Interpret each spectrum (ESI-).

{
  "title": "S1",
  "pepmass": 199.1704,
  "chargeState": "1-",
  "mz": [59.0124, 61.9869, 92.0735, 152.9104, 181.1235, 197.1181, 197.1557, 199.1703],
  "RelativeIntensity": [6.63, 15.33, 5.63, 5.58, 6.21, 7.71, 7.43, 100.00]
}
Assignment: Tentative composition C12H23O2-. RT = 7.3 min Energy setting: 24.

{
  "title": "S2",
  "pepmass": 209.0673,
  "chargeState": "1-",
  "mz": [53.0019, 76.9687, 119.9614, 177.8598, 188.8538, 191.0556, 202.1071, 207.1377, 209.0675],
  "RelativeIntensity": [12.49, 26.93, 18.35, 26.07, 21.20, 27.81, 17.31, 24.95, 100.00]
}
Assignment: Likely inorganic or metal-containing ion. A better scan would help confirm this. Estimated probability 0.78. RT = 7.3 min Energy setting: 24.

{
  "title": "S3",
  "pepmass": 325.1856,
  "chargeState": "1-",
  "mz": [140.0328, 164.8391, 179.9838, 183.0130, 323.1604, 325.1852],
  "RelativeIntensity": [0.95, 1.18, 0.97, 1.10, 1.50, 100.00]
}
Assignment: Tentative composition C18H29O3S-. A better scan would help confirm this. RT = 7.3 min Energy setting: 24.

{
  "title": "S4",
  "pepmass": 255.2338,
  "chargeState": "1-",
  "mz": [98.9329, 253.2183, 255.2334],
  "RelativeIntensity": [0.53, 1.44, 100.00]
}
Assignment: Tentative composition C16H31O2-. A better scan would help confirm this. RT = 7.3 min Energy setting: 24.

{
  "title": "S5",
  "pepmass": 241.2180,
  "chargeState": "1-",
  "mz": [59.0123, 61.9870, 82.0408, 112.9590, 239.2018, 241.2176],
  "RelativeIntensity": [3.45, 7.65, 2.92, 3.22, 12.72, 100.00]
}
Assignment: Ion formula C15H29O2-; adduct and structure open. RT = 7.3 min Energy setting: 24.

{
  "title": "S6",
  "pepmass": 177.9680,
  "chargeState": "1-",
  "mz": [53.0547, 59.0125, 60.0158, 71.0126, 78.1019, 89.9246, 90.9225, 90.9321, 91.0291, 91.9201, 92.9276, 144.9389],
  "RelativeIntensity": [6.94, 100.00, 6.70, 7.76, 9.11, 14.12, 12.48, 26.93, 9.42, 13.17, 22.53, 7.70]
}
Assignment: Likely inorganic or metal-containing ion. Estimated probability 0.80. RT = 7.3 min Energy setting: 24.

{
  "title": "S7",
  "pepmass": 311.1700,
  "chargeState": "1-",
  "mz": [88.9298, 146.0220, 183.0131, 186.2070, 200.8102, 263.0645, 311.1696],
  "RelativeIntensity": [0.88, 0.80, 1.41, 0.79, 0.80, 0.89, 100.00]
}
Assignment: Tentative composition C17H27O3S-. A better scan would help confirm this. RT = 7.4 min Energy setting: 24.

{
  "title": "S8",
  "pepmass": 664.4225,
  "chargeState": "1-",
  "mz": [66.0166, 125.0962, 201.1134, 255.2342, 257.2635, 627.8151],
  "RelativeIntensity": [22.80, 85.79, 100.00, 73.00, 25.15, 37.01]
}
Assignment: Tentatively the lipid PC 25:1;O2 (C33H64NO10P, [M-H]-). Estimated probability 0.55. RT = 7.4 min Energy setting: 24.
Peaks: 255.2342: C16H31O2- | 201.1134: C10H17O4- | 125.0962: C8H13O-

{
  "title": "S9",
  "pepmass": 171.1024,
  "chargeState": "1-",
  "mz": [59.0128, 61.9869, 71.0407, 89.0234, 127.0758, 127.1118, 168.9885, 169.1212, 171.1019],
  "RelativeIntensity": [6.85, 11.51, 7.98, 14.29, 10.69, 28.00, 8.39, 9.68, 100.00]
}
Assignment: Precursor loses CO2 to 127.1118. The spectrum may be mixed. RT = 7.5 min Energy setting: 24.

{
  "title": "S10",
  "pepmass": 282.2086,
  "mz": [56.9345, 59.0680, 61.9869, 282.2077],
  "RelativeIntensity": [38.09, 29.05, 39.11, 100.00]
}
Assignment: Ion formula C16H28NO3-; adduct and structure open. A better scan would help confirm this. RT = 7.5 min Energy setting: 24.

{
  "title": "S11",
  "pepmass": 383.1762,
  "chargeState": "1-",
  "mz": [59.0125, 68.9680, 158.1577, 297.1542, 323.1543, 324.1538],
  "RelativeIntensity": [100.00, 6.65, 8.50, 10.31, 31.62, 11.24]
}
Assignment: Formula candidates: C25H23N2O2-, score 0.27. Precursor loses C2H4O2 to 323.1543. RT = 7.5 min Energy setting: 24.

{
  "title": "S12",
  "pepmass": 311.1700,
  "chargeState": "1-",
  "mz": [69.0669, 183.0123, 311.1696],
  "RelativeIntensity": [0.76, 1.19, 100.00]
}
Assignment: Tentative composition C17H27O3S-. A better scan would help confirm this. Estimated probability 0.79. RT = 7.5 min Energy setting: 24.
Peaks: 311.1696: C17H27O3S- precursor | 183.0123: C8H7O3S-
Candidates for C17H28O3S [M-H]-, with the chance of each: C11-LAS, CCCCCCC(CCCC)c1ccc(S(=O)(=O)O)cc1: 17% | 4-undecan-3-ylbenzenesulfonic acid, CCCCCCCCC(CC)c1ccc(S(=O)(=O)O)cc1: 5% | other: 78%

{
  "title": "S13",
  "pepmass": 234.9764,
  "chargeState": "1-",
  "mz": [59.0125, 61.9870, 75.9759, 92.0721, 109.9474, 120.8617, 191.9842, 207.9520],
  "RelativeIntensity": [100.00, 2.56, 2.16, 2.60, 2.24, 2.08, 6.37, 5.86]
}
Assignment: Formula candidates: C6H4ClN2O6-, score 0.74. RT = 7.5 min Energy setting: 24.

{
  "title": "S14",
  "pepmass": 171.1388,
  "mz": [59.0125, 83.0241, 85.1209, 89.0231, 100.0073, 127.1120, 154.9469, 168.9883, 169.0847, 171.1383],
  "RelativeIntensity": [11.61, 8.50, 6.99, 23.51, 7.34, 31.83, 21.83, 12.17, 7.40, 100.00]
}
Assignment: Ion formula C10H19O2-; adduct and structure open. A better scan would help confirm this. The spectrum may be mixed. RT = 7.6 min Energy setting: 24.

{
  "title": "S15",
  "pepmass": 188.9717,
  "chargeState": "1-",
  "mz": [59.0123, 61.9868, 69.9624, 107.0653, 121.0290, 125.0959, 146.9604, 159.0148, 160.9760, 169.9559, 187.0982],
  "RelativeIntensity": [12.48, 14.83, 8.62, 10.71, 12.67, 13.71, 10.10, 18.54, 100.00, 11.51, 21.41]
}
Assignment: Precursor loses CO to 160.9760, C2H2O to 146.9604. RT = 7.6 min Energy setting: 24.

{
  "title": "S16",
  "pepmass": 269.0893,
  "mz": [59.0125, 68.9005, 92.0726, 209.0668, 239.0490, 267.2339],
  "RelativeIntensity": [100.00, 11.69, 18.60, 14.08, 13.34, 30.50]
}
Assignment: No confident match or formula. The spectrum may be mixed. RT = 7.6 min Energy setting: 24.

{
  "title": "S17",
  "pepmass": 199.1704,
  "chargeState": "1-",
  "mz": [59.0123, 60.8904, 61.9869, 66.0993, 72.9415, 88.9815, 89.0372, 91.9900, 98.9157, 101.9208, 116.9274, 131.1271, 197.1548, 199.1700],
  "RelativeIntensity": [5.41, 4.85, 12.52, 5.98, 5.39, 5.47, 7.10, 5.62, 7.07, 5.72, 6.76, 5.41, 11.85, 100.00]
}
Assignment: Tentative composition C12H23O2-. A better scan would help confirm this. RT = 7.6 min Energy setting: 24.

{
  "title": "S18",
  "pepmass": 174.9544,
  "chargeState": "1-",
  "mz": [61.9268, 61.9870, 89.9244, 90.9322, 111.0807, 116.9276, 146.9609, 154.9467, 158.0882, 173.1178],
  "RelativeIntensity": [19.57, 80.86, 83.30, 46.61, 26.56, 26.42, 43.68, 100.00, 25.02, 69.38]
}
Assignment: Likely inorganic or metal-containing ion. Estimated probability 0.80. RT = 7.7 min Energy setting: 24.

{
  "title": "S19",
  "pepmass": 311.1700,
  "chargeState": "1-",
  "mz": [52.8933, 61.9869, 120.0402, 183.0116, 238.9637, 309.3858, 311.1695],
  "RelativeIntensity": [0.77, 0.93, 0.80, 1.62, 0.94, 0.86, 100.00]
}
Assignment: Tentative composition C17H27O3S-. A better scan would help confirm this. RT = 7.7 min Energy setting: 24.

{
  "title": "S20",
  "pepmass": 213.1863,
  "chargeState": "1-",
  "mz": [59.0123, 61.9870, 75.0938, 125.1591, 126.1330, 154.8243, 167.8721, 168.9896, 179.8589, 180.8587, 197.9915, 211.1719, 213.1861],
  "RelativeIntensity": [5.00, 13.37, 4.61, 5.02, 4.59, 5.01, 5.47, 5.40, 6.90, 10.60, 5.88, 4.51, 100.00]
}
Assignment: Tentative composition C13H25O2-. A better scan would help confirm this. RT = 7.7 min Energy setting: 24.

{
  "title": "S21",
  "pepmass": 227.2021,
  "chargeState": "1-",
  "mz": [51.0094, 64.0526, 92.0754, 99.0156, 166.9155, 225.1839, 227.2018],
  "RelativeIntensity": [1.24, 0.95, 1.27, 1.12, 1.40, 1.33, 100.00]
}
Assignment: Tentative composition C14H27O2-. A better scan would help confirm this. RT = 7.7 min Energy setting: 24.

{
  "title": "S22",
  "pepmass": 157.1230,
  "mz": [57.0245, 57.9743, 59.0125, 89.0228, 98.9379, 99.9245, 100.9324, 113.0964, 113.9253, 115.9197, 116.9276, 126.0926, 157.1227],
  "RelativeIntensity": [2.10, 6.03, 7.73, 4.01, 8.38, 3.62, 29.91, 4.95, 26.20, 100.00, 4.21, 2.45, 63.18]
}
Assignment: Tentative composition C9H17O2-. Some main peaks are unassigned, so the spectrum may be mixed. RT = 7.7 min Energy setting: 24.

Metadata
Organism or sample type: Homo sapiens
Instrument: Thermo Q Exactive Orbitrap
Run details: strain: mobilized peripheral blood CD34+ cells; material: cultured cells; chromatography: Reversed phase; ACQUITY UPLC HSS T3 (150 x 2.1mm,1.8um); group: mPB-CD34+
Study: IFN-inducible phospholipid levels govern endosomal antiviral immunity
